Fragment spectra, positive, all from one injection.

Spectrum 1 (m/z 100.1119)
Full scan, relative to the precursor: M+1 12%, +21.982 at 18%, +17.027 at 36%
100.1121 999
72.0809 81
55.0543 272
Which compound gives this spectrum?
C6H14N+; most likely C6H13N as [M+H]+. No structure assigned. Confidence 0.87. Observed at 1064 s. Energy setting: 50.
Peak assignments: 100.1121 precursor | 72.0809 C4H10N+ (C2H4 lost) | 55.0543 C4H7+ (C2H7N lost)

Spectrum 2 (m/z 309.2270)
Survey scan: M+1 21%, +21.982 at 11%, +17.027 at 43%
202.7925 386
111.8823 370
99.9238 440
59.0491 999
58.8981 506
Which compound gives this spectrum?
Tentative composition C15H33O6+. A better scan would help confirm this. Some main peaks are unassigned, so the spectrum may be mixed. Observed at 1065 s. Energy setting: 50.

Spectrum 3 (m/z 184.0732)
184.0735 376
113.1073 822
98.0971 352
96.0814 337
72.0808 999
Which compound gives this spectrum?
The ion is C5H15NO4P+. A better scan would help confirm this. Some main peaks are unassigned, so the spectrum may be mixed. The spectrum may be mixed. Observed at 1066 s. Energy setting: 50.

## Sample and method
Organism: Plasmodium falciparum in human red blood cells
Acquired on: Thermo Orbitrap Exploris 240
Material: red blood cells
Health: infected
Treatment: vehicle (DMSO)
Strain: PfD7-GFP
Time: 12 h
This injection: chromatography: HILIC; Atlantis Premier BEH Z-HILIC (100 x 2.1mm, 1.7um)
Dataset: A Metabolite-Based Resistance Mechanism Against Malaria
